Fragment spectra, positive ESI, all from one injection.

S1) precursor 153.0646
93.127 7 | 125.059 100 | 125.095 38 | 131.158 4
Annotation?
Best ion formula, uncertain: C7H9N2O2+. RT = 148 s

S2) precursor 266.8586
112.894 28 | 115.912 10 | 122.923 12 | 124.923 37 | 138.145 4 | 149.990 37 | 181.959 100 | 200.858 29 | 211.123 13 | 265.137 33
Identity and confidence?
Likely inorganic or metal-containing ion. (p = 0.65). RT = 604 s

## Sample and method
Organism: Homo sapiens
Mass spectrometer: maXis
Preparation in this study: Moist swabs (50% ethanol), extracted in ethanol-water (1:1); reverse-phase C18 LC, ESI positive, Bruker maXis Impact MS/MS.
This injection: method: electrospray ionization (positive), C18 reverse phase, maXis Impact; extract: ethanol-water (1:1); material: skin swab; clinical group: healthy
Study: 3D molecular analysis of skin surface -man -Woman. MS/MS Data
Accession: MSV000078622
